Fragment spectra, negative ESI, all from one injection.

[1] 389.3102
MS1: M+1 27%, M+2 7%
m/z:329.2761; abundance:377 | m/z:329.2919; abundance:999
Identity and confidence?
Ion formula probably C22H45O3S-. This ion alone may not settle the call. Much of the strong signal is not assigned to this ion. RT = 585 s

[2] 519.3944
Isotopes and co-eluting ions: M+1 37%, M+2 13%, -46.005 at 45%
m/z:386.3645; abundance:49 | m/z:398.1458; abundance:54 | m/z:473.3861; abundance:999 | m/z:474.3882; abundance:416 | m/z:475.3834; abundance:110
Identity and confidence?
Ion formula probably C34H51N2O2-. A better scan would help confirm this. RT = 585 s

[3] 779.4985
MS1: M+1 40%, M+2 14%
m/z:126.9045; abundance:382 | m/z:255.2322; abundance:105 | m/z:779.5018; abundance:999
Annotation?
Ion formula probably C40H75O12S-. A better scan would help confirm this. RT = 587 s

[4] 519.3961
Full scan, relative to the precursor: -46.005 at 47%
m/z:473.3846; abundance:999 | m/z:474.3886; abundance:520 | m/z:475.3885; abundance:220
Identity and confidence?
Ion formula probably C34H51N2O2-. A better scan would help confirm this. RT = 589 s

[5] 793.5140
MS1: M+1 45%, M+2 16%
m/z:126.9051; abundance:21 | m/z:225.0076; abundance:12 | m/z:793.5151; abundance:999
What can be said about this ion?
Ion formula probably C41H77O12S-. RT = 596 s

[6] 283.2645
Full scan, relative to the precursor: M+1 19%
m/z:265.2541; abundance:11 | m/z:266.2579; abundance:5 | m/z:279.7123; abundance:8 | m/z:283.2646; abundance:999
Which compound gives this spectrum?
C18H35O2-; most likely C18H36O2 as [M-H]-. No structure assigned. RT = 596 s

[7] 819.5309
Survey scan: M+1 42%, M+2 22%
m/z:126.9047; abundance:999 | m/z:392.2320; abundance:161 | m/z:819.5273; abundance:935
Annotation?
Ion formula probably C43H79O12S-. A better scan would help confirm this. RT = 598 s

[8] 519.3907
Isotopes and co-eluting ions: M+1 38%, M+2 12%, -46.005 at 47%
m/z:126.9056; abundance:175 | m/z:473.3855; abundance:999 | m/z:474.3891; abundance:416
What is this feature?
Ion formula probably C28H55O8-. Estimated probability 0.60. RT = 598 s.
Assigned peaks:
  473.3855: C27H53O6- (CH2O2 lost)

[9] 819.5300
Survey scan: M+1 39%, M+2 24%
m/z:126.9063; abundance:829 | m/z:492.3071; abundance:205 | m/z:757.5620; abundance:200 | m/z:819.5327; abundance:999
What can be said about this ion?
Ion formula probably C43H79O12S-. A better scan would help confirm this. Much of the strong signal is not assigned to this ion. RT = 599 s

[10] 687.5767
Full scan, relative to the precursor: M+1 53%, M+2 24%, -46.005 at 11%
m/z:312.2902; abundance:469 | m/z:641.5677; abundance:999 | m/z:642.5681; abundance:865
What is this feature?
Ion formula probably C40H79O8-. A better scan would help confirm this. Much of the strong signal is not assigned to this ion. RT = 600 s

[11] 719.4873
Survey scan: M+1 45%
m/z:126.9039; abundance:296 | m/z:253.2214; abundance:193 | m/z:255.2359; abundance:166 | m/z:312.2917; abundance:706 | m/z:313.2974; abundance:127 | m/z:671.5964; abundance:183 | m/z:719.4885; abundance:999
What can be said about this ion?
Ion formula C38H72O10P-; adduct and structure open. A better scan would help confirm this. Much of the strong signal is not assigned to this ion. RT = 602 s

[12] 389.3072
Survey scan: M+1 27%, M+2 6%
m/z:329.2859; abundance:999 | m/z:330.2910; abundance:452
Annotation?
Ion formula C25H41O3-; adduct and structure open. A better scan would help confirm this. Estimated probability 0.96. RT = 605 s.
Assigned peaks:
  329.2859: C23H37O- (C2H4O2 lost)
Possible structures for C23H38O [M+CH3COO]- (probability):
  3-heptadec-7-enylphenol, CCCCCCCCCC=CCCCCCCc1cccc(O)c1: 0.16
  other: 0.84

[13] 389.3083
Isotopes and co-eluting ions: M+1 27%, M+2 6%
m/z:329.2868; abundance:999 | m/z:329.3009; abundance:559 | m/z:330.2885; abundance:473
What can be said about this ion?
Ion formula C25H41O3-; adduct and structure open. A better scan would help confirm this. Much of the strong signal is not assigned to this ion. RT = 607 s

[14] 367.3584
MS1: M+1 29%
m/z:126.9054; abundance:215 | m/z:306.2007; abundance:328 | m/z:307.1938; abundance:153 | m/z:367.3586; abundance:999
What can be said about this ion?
Ion formula C24H47O2-; adduct and structure open. A better scan would help confirm this. RT = 609 s

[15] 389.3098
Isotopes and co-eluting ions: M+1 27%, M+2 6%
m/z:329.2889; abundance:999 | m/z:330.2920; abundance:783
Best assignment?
Ion formula probably C22H45O3S-. This ion alone may not settle the call. Estimated probability 0.53. RT = 611 s.
Assigned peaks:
  329.2889: C20H41OS- (C2H4O2 lost)

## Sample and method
Sample origin: Asparagopsis taxiformis
Mass spectrometer: Bruker timsTOF
Time: Fall
Extract: crude extract
Material: gametophyte thalli
Sampling year: 2022
Sample metadata: fractiontype: Crude
Dataset: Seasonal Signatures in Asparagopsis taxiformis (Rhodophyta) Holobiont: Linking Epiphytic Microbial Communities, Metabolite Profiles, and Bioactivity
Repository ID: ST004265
